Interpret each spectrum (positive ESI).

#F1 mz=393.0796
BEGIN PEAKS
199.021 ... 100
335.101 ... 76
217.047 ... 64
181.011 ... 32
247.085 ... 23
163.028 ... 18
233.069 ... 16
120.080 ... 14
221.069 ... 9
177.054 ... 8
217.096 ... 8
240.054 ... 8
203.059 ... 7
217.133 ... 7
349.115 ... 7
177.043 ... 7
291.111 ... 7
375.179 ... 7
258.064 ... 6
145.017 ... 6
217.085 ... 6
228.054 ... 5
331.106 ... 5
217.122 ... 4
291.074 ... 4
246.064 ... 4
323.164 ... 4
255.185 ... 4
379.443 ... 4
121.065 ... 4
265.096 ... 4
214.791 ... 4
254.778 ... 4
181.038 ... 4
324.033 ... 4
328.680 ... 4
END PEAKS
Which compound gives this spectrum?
Mass differences fit C6H8O6 to 217.047. Low-mass fragments fit 120.080 C8H10N+. Energy setting: 30.

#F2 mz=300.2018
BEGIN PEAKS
89.060 ... 100 [C4H9O2+]
97.065 ... 25 [C6H9O+]
139.076 ... 19 [C8H11O2+]
85.029 ... 17 [C4H5O2+]
199.076 ... 15
133.086 ... 14 [C6H13O3+]
246.024 ... 12
244.008 ... 11
228.014 ... 8
189.006 ... 8
69.070 ... 6 [C5H9+]
93.070 ... 5 [C7H9+]
111.080 ... 5 [C7H11O+]
243.102 ... 5
235.999 ... 5
241.085 ... 4
146.060 ... 4
190.003 ... 4
244.930 ... 4
170.995 ... 4
272.003 ... 4
189.043 ... 4
220.073 ... 4
95.049 ... 3
70.065 ... 3
91.054 ... 3
177.054 ... 3
213.091 ... 3
130.065 ... 3
137.059 ... 3
300.200 ... 3 [C12H30NO7+ (precursor)]
146.105 ... 3
117.941 ... 3
118.065 ... 3
107.044 ... 3
212.964 ... 2
END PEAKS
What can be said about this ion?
[M+NH4]+ of C12H26O7; best candidate, uncertain: Hexaethylene glycol, OCCOCCOCCOCCOCCOCCO. Energy setting: 40.
Possible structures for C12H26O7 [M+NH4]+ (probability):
- 56% Hexaethylene glycol, OCCOCCOCCOCCOCCOCCO
- 44% something else

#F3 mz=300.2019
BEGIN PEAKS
89.060 ... 100 [C4H9O2+]
246.024 ... 14
97.065 ... 13 [C6H9O+]
133.086 ... 13 [C6H13O3+]
244.009 ... 10
85.029 ... 10 [C4H5O2+]
228.013 ... 10
139.075 ... 8 [C8H11O2+]
69.070 ... 7 [C5H9+]
146.060 ... 6
189.006 ... 5
170.995 ... 4
272.004 ... 4
111.080 ... 3
190.004 ... 3
179.038 ... 3
130.065 ... 3
233.014 ... 3
93.070 ... 3
285.099 ... 3
247.026 ... 2
146.104 ... 2
60.081 ... 2
235.999 ... 2
56.965 ... 2
283.044 ... 2
183.092 ... 2
END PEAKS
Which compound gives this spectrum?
[M+NH4]+ of C12H26O7; best candidate, uncertain: Hexaethylene glycol, OCCOCCOCCOCCOCCOCCO. Likely class: Organooxygen compounds. Energy setting: 40.
Possible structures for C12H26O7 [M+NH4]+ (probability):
- 56% Hexaethylene glycol, OCCOCCOCCOCCOCCOCCO
- 44% something else

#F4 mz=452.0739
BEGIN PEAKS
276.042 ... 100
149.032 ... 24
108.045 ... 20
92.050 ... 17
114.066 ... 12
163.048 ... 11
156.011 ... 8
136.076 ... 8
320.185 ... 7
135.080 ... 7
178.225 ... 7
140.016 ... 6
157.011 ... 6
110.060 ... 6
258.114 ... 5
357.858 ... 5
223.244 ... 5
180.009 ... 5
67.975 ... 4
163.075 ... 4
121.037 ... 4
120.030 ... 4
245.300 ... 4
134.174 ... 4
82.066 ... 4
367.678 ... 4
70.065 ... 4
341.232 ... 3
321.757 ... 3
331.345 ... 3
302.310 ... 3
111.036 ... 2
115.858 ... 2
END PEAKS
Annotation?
Mass differences fit C6H8O6 to 276.042. Low-mass fragments fit 136.076 C8H10NO+, 135.080 C9H11O+, 114.066 C4H8N3O+, 110.060 C6H8NO+, 108.045 C6H6NO+, 92.050 C6H6N+. Energy setting: 50.

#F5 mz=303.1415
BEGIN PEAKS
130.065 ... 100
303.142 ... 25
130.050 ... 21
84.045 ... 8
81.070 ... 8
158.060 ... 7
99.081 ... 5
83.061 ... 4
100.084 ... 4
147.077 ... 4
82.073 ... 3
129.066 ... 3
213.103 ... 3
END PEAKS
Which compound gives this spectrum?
Low-mass fragments fit 130.065 C9H8N+, 130.050 C5H8NO3+, 99.081 C6H11O+, 84.045 C4H6NO+, 81.070 C6H9+. Possible markers: 130.065 (indole methylene). Energy setting: 40.

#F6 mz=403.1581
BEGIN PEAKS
227.126 ... 100 [C10H20NaO4+]
403.158 ... 15 [C16H28NaO10+ (precursor)]
379.998 ... 2
END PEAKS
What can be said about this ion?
C16H28NaO10+; most likely C16H28O10 as [M+Na]+. No structure assigned. Energy setting: 20.

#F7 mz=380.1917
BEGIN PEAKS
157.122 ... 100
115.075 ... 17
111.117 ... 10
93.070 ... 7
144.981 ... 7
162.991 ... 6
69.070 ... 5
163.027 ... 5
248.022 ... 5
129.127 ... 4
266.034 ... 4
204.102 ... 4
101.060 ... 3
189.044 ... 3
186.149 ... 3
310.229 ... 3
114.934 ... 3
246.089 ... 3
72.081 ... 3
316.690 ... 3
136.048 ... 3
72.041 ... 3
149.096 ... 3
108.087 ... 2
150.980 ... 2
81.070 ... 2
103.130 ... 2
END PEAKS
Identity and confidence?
Tentative formulas, best first: C16H30NO9+ (score 0.68, explains 65%). The first would be C16H26O9 as [M+NH4]+. If C16H30NO9+: fragments: 157.122 C9H17O2+, 129.127 C8H17O+, 115.075 C6H11O2+, 111.117 C8H15+, 93.070 C7H9+, 69.070 C5H9+. Energy setting: 40.

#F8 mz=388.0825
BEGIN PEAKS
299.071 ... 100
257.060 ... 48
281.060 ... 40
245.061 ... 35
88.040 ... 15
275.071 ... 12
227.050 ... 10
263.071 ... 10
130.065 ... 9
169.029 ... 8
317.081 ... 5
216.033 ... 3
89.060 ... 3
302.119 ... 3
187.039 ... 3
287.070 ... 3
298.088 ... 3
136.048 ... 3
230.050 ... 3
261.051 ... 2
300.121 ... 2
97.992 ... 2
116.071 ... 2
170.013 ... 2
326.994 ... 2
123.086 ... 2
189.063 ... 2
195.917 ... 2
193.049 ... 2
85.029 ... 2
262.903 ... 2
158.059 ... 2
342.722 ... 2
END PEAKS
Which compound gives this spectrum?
Low-mass fragments fit 130.065 C9H8N+, 88.040 C3H6NO2+. Tentative formulas, best first: C20H16ClN3NaO2+ (score 0.12, explains 100%). Energy setting: 40.

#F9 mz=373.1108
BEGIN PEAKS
197.079 ... 100 [C8H14NaO4+]
331.063 ... 18 [C11H16NaO10+ loss of C3H6]
153.033 ... 17
197.128 ... 16
171.044 ... 15 [C11H7O2+]
83.976 ... 15
163.028 ... 14
215.077 ... 13 [C6H15O8+]
101.986 ... 10
179.107 ... 9 [C11H15O2+]
70.065 ... 9
84.081 ... 9
221.060 ... 8
197.165 ... 7
207.054 ... 7
103.039 ... 7 [C4H7O3+]
197.115 ... 7 [C9H18NaO3+]
177.055 ... 6 [C10H9O3+]
269.033 ... 6
189.044 ... 6
129.102 ... 6
215.021 ... 6
190.981 ... 6 [C3H4NaO8+]
285.058 ... 6 [C10H14NaO8+ loss of C4H8O2]
109.065 ... 6 [C7H9O+]
215.058 ... 6
276.910 ... 6
84.044 ... 5
367.416 ... 5
155.081 ... 5
328.657 ... 5
292.068 ... 5
140.072 ... 5
56.965 ... 5
144.149 ... 5
142.017 ... 5
END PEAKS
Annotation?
Best ion formula, uncertain: C14H22NaO10+. Energy setting: 40.

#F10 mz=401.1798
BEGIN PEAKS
207.138 ... 100 [C13H19O2+]
149.096 ... 30 [C10H13O+]
189.127 ... 28 [C13H17O+]
95.086 ... 23 [C7H11+]
123.080 ... 16 [C8H11O+]
161.132 ... 15 [C12H17+]
135.117 ... 15 [C10H15+]
113.060 ... 13 [C6H9O2+]
163.111 ... 11 [C11H15O+]
225.110 ... 9
85.065 ... 9 [C5H9O+]
165.127 ... 8 [C11H17O+]
119.085 ... 6 [C9H11+]
179.143 ... 5 [C12H19O+]
147.117 ... 4 [C11H15+]
151.148 ... 3
116.071 ... 2
208.015 ... 2
END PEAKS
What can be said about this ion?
C19H29O9+; most likely C19H28O9 as [M+H]+. No structure assigned. Energy setting: 20.

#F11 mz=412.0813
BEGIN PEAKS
156.012 ... 100 [C6H6NO2S+]
99.056 ... 30 [C4H7N2O+]
412.082 ... 27 [C16H18N3O8S+ (precursor)]
314.033 ... 21 [C12H12NO7S+ loss of C4H6N2O]
254.060 ... 20 [C10H12N3O3S+]
111.055 ... 18 [C5H7N2O+]
177.066 ... 15 [C9H9N2O2+]
239.067 ... 8 [C10H11N2O5+]
195.077 ... 8 [C9H11N2O3+]
221.056 ... 5 [C10H9N2O4+]
332.107 ... 3
108.045 ... 3
320.071 ... 3
193.061 ... 3
140.017 ... 3
211.072 ... 2
END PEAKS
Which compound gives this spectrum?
C16H18N3O8S+; most likely C16H17N3O8S as [M+H]+. No structure assigned. Likely class: Benzene and substituted derivatives. Energy setting: 20.
Possible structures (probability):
- 10% Cc1cc(N(C2=CC(O)C(O)C(C(=O)O)O2)S(=O)(=O)c2ccc(N)cc2)no1 as [M+H]+ (in silico)
- 8% Cc1cc(N(C2OC(C(=O)O)C(O)C(O)C2O)S(=O)(=O)c2ccc(N)cc2)no1 as [M+H-H2O]+
- 82% something else

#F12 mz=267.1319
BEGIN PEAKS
151.048 ... 100 [C5H8N2NaO2+]
152.032 ... 52 [C5H7NNaO3+]
169.059 ... 28 [C5H10N2NaO3+ loss of C6H10O]
124.037 ... 20 [C4H7NNaO2+]
130.065 ... 16 [C9H8N+]
142.018 ... 15
225.127 ... 13
155.086 ... 12
123.053 ... 11 [C4H8N2NaO+]
224.120 ... 9
207.117 ... 9
85.029 ... 8 [C4H5O2+]
56.965 ... 7
81.070 ... 7 [C6H9+]
145.065 ... 6 [C10H9O+]
252.911 ... 6
160.029 ... 6
211.112 ... 6
93.070 ... 6 [C7H9+]
79.054 ... 6 [C6H7+]
200.038 ... 6
91.054 ... 6 [C7H7+]
195.081 ... 5
177.055 ... 5
197.133 ... 5
84.960 ... 5
209.097 ... 5
105.070 ... 5 [C8H9+]
267.132 ... 5 [C11H20N2NaO4+ (precursor)]
183.081 ... 5
216.891 ... 5
67.054 ... 4 [C5H7+]
210.104 ... 4
252.151 ... 4
161.096 ... 4
55.054 ... 4
END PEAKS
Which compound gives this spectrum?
[M+Na]+ of C11H20N2O4; probably hexanoylglutamine, CCCCCC(=O)NC(CCC(N)=O)C(=O)O or a near isomer. Likely class: Carboxylic acids and derivatives. Energy setting: 40.
Possible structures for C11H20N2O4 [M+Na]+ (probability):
- 16% hexanoylglutamine, CCCCCC(=O)NC(CCC(N)=O)C(=O)O
- 4% isocaproylglutamine, CC(C)CCC(=O)NC(CCC(N)=O)C(=O)O
- 80% something else

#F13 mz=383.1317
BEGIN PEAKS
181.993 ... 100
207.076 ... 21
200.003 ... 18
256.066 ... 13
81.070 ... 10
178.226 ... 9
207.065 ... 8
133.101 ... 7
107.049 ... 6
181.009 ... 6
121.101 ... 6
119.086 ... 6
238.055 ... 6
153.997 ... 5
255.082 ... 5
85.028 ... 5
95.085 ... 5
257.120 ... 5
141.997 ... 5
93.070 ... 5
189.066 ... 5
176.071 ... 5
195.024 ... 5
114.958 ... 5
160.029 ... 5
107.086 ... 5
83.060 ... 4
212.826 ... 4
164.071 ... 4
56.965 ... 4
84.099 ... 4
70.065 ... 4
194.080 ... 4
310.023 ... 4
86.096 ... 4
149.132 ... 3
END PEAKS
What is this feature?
Best ion formula, uncertain: C16H24NaO9+. A better scan would help confirm this. Some main peaks are unassigned, so the spectrum may be mixed. Energy setting: 50.

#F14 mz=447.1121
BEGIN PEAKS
271.079 ... 100 [C10H16NaO7+]
225.073 ... 5 [C9H14NaO5+]
57.070 ... 3
271.144 ... 2
225.036 ... 2
350.170 ... 2
231.837 ... 2
END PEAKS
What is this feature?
Best ion formula, uncertain: C16H24NaO13+. A better scan would help confirm this. Energy setting: 30.

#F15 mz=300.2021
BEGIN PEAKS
89.060 ... 100 [C4H9O2+ (piece *CCOCCO)]
135.044 ... 19 [C8H7O2+]
133.086 ... 16 [C6H13O3+ (piece *CCOCCOCCO)]
130.065 ... 4
97.065 ... 4
199.076 ... 4
87.044 ... 3
84.960 ... 2
144.044 ... 2
85.029 ... 2
160.028 ... 2
56.965 ... 2
END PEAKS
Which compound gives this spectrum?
Likely Hexaethylene glycol, OCCOCCOCCOCCOCCOCCO (C12H26O7, [M+NH4]+). Energy setting: 40.
Possible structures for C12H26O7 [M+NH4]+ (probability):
- 86% Hexaethylene glycol, OCCOCCOCCOCCOCCOCCO
- 14% something else

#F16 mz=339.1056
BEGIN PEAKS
163.073 ... 100 [C8H12NaO2+]
162.991 ... 12
144.981 ... 11
177.055 ... 10 [C10H9O3+]
241.074 ... 7
339.104 ... 6 [C14H20NaO8+ (precursor)]
176.071 ... 6
255.113 ... 6
212.036 ... 6
137.060 ... 5 [C8H9O2+]
85.028 ... 5 [C4H5O2+]
163.039 ... 4 [C9H7O3+]
95.086 ... 4 [C7H11+]
311.035 ... 4
259.085 ... 4
81.070 ... 4
83.086 ... 3
324.146 ... 3
229.062 ... 3
199.021 ... 3
149.096 ... 3
307.141 ... 3
257.116 ... 3
276.873 ... 3
81.934 ... 3
97.101 ... 3
293.070 ... 3
222.043 ... 2
END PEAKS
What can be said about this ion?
C14H20NaO8+; most likely C14H20O8 as [M+Na]+. No structure assigned. Energy setting: 30.

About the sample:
Organism listed for the study: Homo sapiens
Project: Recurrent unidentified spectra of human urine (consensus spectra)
